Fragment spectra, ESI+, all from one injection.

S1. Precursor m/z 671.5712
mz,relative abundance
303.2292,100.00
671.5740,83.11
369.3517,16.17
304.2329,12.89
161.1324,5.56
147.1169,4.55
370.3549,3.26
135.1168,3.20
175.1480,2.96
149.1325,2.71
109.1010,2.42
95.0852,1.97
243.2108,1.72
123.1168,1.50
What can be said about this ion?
A weak lead: CE 18:2, C45H76O2, [M+Na]+. Elutes at 1705 s.
Peak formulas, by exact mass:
671.5740: C45H76NaO2+ precursor
369.3517: C27H45+
303.2292: C18H32NaO2+
161.1324: C12H17+
147.1169: C11H15+

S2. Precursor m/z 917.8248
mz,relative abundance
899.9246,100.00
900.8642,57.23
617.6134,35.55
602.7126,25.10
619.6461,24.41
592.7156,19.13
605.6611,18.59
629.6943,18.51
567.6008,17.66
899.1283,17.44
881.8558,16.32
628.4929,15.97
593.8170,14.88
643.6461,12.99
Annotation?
Tentative composition C57H109N2O6+. This scan alone may not settle the call. Elutes at 1679 s.

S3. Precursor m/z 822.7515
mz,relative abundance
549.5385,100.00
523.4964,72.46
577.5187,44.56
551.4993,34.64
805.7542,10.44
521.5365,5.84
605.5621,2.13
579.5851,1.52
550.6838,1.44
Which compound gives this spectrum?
Tentative composition C51H100NO6+. This scan alone may not settle the call. Elutes at 1656 s.

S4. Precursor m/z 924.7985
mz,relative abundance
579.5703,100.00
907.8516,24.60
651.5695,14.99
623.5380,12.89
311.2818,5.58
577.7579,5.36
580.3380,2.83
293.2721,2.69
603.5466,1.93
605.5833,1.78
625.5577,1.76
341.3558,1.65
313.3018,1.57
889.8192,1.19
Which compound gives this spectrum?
Tentative composition C59H106NO6+. Likely class: Glycerolipids. Elutes at 1663 s.
Peak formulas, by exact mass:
651.5695: C44H75O3+
623.5380: C42H71O3+
579.5703: C38H75O3+

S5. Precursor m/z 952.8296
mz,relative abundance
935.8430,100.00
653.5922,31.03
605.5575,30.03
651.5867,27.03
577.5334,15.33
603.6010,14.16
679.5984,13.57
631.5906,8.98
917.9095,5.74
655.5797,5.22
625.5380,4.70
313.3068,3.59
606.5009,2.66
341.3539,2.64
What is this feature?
Tentative composition C61H110NO6+. Elutes at 1672 s.

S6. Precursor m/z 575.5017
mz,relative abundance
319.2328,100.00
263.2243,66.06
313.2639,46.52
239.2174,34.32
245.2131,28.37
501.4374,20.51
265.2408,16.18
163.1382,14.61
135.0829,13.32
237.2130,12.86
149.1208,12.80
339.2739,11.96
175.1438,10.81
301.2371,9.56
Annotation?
Tentative composition C37H67O4+. Some main peaks are unassigned, so the spectrum may be mixed. Elutes at 1654 s.

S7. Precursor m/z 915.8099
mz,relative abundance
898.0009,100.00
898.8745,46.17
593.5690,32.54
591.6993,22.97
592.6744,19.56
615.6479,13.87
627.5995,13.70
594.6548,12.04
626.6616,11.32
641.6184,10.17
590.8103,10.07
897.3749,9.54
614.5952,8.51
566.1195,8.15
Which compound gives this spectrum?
Tentative composition C57H107N2O6+. This ion alone may not settle the call. Elutes at 1654 s.

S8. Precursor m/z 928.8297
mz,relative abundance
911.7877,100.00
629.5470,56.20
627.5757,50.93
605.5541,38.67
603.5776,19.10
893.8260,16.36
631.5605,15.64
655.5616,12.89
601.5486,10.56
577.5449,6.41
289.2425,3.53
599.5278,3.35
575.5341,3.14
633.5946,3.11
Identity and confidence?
The ion is C59H110NO6+. This scan alone may not settle the call. Elutes at 1689 s.

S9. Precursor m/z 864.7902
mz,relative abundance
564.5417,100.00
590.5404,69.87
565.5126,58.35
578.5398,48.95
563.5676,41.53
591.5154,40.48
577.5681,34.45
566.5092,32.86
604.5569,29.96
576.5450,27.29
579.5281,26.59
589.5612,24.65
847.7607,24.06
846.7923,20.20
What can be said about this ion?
Tentative composition C54H104NO6+. The selected precursor is its M+2 isotope peak. Elutes at 1667 s.

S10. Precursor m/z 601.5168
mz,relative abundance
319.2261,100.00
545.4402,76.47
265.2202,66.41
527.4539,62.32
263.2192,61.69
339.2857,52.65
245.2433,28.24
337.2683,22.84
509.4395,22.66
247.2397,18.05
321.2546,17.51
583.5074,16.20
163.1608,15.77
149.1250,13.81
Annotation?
Tentative composition C39H69O4+. Elutes at 1658 s.

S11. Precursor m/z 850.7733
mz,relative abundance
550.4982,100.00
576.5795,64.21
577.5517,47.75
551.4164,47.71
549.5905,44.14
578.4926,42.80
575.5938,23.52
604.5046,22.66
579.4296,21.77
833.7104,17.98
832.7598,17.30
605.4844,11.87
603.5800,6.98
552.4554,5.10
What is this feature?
Tentative composition C53H102NO6+. The selected precursor is its M+2 isotope peak. Elutes at 1650 s.

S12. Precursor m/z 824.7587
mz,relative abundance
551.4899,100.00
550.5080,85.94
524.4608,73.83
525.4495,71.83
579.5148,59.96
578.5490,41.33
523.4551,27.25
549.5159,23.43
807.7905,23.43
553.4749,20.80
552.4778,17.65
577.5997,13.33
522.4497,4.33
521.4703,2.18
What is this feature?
Tentative composition C51H100NO6+. The selected precursor is its M+2 isotope peak. Elutes at 1652 s.

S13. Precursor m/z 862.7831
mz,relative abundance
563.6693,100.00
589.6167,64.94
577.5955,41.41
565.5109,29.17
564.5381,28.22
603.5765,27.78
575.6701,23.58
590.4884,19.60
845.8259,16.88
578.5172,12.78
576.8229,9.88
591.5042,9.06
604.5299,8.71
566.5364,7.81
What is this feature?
Tentative composition C54H104NO6+. Elutes at 1663 s.

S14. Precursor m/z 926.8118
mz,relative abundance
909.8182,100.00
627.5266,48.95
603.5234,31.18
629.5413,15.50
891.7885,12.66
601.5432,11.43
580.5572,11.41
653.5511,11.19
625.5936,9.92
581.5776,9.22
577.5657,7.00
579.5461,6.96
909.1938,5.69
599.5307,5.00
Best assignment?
Tentative composition C59H108NO6+. Elutes at 1661 s.

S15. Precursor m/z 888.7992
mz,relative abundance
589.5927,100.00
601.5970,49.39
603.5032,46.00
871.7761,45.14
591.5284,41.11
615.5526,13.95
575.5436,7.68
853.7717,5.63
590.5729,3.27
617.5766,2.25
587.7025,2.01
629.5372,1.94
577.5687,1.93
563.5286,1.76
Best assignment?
Tentative composition C56H106NO6+. Elutes at 1665 s.

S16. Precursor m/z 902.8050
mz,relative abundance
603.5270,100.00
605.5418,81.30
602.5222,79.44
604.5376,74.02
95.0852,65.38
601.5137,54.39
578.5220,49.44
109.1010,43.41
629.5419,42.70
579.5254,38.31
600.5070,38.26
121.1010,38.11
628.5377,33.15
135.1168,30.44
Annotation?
The ion is C57H106NO6+. The selected precursor is its M+2 isotope peak. Elutes at 1662 s.

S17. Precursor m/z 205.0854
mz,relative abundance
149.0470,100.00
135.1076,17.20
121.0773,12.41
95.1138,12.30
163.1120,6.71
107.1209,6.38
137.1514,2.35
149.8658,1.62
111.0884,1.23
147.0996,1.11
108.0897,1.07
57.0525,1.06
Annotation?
The ion is C12H13O3+. This scan alone may not settle the call. Some main peaks are unassigned, so the spectrum may be mixed. Elutes at 1696 s.

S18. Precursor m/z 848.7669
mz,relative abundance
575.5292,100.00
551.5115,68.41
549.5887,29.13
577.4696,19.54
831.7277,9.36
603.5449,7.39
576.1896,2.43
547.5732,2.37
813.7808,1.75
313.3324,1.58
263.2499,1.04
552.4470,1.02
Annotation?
Tentative composition C53H102NO6+. Elutes at 1656 s.

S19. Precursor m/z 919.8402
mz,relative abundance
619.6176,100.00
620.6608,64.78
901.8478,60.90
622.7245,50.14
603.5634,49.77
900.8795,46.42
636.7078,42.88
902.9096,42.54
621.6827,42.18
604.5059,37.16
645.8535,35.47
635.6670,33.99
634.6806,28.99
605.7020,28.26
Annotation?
Tentative composition C57H111N2O6+. This scan alone may not settle the call. Elutes at 1713 s.

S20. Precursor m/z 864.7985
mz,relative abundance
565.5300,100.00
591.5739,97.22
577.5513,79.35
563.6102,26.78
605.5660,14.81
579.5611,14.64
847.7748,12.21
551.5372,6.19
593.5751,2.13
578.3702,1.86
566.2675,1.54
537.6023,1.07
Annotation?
The ion is C54H106NO6+. This scan alone may not settle the call. Elutes at 1699 s.

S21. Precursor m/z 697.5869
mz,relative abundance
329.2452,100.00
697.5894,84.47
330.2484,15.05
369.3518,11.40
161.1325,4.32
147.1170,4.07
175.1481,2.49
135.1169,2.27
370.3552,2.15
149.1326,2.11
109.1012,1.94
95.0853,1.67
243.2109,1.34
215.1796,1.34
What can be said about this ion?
Likely formula C47H78O2 ([M+Na]+, ion C47H78NaO2+). Likely class: Steroids and steroid derivatives. Elutes at 1707 s.
Peak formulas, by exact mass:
697.5894: C47H78NaO2+ precursor
369.3518: C27H45+
329.2452: C20H34NaO2+
161.1325: C12H17+
147.1170: C11H15+

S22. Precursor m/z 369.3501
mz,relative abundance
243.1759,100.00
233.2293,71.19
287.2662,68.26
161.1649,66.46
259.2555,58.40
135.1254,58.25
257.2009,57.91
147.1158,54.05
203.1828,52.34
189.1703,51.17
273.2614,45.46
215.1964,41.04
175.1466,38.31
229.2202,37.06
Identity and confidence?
The ion is C27H45+. This scan alone may not settle the call. Some main peaks are unassigned, so the spectrum may be mixed. Elutes at 1659 s.

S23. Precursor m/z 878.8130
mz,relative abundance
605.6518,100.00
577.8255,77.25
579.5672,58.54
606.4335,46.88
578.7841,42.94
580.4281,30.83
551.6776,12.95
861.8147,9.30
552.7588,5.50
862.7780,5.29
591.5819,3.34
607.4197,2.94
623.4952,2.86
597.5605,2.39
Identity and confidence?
Tentative composition C55H108NO6+. Elutes at 1708 s.

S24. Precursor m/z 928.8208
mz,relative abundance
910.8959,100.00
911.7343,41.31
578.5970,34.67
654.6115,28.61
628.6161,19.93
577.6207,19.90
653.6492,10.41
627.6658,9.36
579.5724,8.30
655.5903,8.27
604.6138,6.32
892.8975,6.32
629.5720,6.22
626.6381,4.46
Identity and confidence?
Tentative composition C59H108NO6+. The selected precursor is its M+2 isotope peak. Elutes at 1667 s.

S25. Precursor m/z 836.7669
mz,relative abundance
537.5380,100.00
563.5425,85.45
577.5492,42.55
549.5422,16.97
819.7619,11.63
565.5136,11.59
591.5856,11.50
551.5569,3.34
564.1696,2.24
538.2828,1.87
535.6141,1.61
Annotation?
Tentative composition C52H102NO6+. This scan alone may not settle the call. Elutes at 1660 s.

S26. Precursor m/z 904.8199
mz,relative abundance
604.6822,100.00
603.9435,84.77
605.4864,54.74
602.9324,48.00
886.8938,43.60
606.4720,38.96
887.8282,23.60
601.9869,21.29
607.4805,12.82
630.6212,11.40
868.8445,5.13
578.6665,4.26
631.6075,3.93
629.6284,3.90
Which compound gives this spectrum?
Tentative composition C57H108NO6+. The selected precursor is its M+2 isotope peak. Elutes at 1683 s.

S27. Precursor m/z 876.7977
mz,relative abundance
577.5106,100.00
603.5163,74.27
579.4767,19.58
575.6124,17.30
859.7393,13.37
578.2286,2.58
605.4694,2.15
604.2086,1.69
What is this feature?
Tentative composition C55H106NO6+. Elutes at 1685 s.

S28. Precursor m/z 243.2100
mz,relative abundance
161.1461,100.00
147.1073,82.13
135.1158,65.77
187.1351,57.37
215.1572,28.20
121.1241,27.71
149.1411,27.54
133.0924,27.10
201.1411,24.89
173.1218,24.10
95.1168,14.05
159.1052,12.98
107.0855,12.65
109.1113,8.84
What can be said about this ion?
The ion is C18H27+. This scan alone may not settle the call. Some main peaks are unassigned, so the spectrum may be mixed. Elutes at 1700 s.

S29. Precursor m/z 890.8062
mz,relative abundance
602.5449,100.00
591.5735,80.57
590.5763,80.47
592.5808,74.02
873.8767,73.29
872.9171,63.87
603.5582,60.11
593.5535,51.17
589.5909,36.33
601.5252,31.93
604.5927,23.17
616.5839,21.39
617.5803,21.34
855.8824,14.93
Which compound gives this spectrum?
Tentative composition C56H106NO6+. The selected precursor is its M+2 isotope peak. Elutes at 1672 s.

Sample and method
Organism: Homo sapiens
Extract: modified Folch chloroform/methanol
Method: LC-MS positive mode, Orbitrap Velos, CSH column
Material: plasma
Data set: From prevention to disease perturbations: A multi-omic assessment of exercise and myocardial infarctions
